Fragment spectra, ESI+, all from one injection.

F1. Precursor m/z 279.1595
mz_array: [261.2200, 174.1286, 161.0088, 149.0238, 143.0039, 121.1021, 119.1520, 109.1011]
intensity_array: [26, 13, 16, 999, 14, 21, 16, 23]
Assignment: Tentatively Dibutyl phthalate, CCCCOC(=O)c1ccccc1C(=O)OCCCC or a related isomer (C16H22O4, [M+H]+). (p = 0.52). Observed at 462 s.
Candidates for C16H22O4 [M+H]+, with the chance of each: Dibutyl phthalate, CCCCOC(=O)c1ccccc1C(=O)OCCCC (0.52); Diisobutyl phthalate, CC(C)COC(=O)c1ccccc1C(=O)OCC(C)C (0.07); MEHP, CCCCC(CC)COC(=O)c1ccccc1C(=O)O (0.05); not listed (0.36)
Peak assignments: m/z 149.0238 C8H5O3+

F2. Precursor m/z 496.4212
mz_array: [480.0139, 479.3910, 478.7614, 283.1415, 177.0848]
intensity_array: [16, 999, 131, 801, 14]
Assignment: Composition C26H58NO7+; not identified further. A better scan would help confirm this. Observed at 507 s.

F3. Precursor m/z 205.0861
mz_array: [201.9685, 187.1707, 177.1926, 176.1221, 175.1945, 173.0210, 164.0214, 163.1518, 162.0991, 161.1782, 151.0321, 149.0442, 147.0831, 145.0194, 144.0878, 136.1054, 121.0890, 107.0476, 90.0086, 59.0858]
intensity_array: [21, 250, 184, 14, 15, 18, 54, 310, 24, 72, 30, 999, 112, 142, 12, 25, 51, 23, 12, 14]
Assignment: Tentative composition C12H13O3+. A better scan would help confirm this. Some main peaks are unassigned, so the spectrum may be mixed. Observed at 500 s.

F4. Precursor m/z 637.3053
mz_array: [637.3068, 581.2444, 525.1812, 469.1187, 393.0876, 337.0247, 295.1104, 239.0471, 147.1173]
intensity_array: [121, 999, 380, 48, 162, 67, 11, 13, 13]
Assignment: Tentative composition C33H51O8P2+. Another ion of the same compound would help confirm this. (p = 0.71). Observed at 473 s.
Peak assignments: m/z 637.3068 precursor; m/z 581.2444 C29H43O8P2+ loss of C4H8; m/z 525.1812 C25H35O8P2+; m/z 469.1187 C21H27O8P2+; m/z 393.0876 C15H23O8P2+

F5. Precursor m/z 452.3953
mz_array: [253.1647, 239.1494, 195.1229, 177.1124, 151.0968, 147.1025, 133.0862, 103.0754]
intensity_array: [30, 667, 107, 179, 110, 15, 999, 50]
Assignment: Likely formula C24H50O6 ([M+NH4]+, ion C24H54NO6+). (p = 0.75). Observed at 518 s.
Candidates for C24H50O6 [M+NH4]+, with the chance of each: CCCCCCCCCCCCCCOCCOCCOCCOCCOCCO (0.30); CCCCCCCCCCCCC(C)OCCOCCOCCOCCOCCO (in silico) (0.05); not listed (0.65)
Peak assignments: m/z 239.1494 C10H23O6+; m/z 195.1229 C8H19O5+; m/z 151.0968 C6H15O4+; m/z 103.0754 C5H11O2+

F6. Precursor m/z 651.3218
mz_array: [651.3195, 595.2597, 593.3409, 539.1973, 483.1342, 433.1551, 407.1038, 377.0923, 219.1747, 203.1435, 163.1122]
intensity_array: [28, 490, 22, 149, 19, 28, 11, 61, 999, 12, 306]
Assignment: Losses from the precursor: C4H8 to 595.2597. Candidate ion formulas, none certain: C30H51O15+, score 0.39; C28H52NaO15+, score 0.09. Observed at 431 s.

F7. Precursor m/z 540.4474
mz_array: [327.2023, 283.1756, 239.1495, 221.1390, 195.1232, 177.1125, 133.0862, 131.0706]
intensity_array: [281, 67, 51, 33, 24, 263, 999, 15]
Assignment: Tentatively CCCCCCCCCCCCCCOCCOCCOCCOCCOCCOCCOCCO or a related isomer (C28H58O8, [M+NH4]+). (p = 0.51). Observed at 498 s.
Candidates for C28H58O8 [M+NH4]+, with the chance of each: CCCCCCCCCCCCCCOCCOCCOCCOCCOCCOCCOCCO (0.51); CCCCCCCCCCCCC(C)OCCOCCOCCOCCOCCOCCOCCO (in silico) (0.03); not listed (0.46)
Peak assignments: m/z 327.2023 C14H31O8+; m/z 283.1756 C12H27O7+; m/z 239.1495 C10H23O6+

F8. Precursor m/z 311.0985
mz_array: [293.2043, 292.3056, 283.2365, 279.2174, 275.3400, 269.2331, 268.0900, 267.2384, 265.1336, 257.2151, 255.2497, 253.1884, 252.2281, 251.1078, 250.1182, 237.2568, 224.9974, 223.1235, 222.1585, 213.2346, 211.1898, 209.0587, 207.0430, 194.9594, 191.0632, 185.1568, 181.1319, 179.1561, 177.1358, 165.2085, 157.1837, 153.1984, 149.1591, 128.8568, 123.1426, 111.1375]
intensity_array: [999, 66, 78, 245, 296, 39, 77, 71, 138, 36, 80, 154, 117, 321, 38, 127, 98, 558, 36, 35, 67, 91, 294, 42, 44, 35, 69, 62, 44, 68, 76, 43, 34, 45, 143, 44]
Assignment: Likely siloxane background ion. A better scan would help confirm this. (p = 0.93). Observed at 502 s.

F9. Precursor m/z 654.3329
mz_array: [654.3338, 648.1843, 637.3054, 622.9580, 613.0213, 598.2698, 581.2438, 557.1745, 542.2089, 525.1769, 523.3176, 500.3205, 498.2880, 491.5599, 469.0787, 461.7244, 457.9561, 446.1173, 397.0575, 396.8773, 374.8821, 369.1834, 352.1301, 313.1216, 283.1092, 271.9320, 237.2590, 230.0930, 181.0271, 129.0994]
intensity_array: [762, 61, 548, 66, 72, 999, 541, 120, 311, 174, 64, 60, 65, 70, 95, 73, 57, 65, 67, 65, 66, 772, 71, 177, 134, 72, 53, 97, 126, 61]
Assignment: Tentative composition C33H54NO8P2+. A better scan would help confirm this. (p = 0.67). Observed at 483 s.
Peak assignments: m/z 654.3338 precursor; m/z 637.3054 C33H51O8P2+ loss of NH3; m/z 598.2698 C29H46NO8P2+ loss of C4H8; m/z 581.2438 C29H43O8P2+ loss of C4H11N; m/z 542.2089 C25H38NO8P2+; m/z 525.1769 C25H35O8P2+; m/z 397.0575 C17H19O7P2+; m/z 369.1834 C19H30O5P+; m/z 283.1092 C14H20O4P+; m/z 237.2590 C17H33+; m/z 230.0930 C10H17NO3P+; m/z 181.0271 C5H10O5P+

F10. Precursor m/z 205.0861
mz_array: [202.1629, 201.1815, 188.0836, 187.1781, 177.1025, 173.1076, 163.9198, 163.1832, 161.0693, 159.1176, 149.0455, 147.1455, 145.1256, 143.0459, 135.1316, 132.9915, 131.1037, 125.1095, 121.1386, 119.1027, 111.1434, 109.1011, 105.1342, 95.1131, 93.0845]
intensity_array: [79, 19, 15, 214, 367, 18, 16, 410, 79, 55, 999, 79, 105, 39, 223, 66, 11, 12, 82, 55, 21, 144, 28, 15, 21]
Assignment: Tentative composition C12H13O3+. A better scan would help confirm this. Some main peaks are unassigned, so the spectrum may be mixed. Observed at 452 s.

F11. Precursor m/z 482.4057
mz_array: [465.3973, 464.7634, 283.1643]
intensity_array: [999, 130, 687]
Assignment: Composition C25H56NO7+; not identified further. A better scan would help confirm this. Some main peaks are unassigned, so the spectrum may be mixed. Observed at 463 s.

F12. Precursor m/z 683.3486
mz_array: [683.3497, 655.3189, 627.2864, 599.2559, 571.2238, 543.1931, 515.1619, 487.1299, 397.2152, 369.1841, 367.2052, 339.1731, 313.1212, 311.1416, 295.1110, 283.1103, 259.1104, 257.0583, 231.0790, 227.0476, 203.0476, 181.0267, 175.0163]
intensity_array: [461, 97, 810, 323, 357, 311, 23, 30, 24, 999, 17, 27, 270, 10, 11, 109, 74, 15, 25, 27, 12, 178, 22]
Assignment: Tentative composition C35H57O9P2+. Another ion of the same compound would help confirm this. (p = 0.67). Observed at 510 s.
Peak assignments: m/z 683.3497 precursor; m/z 655.3189 C33H53O9P2+ loss of C2H4; m/z 627.2864 C31H49O9P2+ loss of C4H8; m/z 599.2559 C29H45O9P2+ loss of C6H12; m/z 571.2238 C27H41O9P2+; m/z 543.1931 C25H37O9P2+; m/z 181.0267 C5H10O5P+

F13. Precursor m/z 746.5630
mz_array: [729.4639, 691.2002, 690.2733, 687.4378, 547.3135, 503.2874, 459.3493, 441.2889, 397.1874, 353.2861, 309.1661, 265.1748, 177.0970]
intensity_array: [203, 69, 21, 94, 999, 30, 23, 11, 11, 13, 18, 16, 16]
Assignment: Tentative composition C37H80NO13+. A better scan would help confirm this. Some main peaks are unassigned, so the spectrum may be mixed. Observed at 434 s.

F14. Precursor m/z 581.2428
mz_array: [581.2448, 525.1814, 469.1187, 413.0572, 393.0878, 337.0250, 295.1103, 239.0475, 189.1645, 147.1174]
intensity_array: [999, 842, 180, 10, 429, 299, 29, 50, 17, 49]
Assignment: Losses from the precursor: C4H8 to 525.1814. By mass alone: 147.1174 C11H15+. Candidate ion formulas, none certain: C25H41O15+, score 0.48. Observed at 478 s.

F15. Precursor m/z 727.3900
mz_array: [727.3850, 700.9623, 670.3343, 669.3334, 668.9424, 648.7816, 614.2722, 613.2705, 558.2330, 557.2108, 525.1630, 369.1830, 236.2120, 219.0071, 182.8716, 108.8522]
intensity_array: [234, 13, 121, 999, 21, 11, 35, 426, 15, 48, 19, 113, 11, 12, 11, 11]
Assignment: No annotation. Observed at 483 s.

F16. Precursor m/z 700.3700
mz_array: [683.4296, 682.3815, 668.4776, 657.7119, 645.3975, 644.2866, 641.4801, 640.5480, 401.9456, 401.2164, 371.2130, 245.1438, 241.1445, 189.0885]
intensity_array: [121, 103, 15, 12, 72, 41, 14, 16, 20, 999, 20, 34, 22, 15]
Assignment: Tentative composition C39H50N5O7+. A better scan would help confirm this. (p = 0.79). Observed at 516 s.

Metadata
Source: Homo sapiens
Mass spectrometer: LTQ Velos ETD
Method: LC-MS/MS lipidomics, positive mode
Material: cerebrospinal fluid
Clinical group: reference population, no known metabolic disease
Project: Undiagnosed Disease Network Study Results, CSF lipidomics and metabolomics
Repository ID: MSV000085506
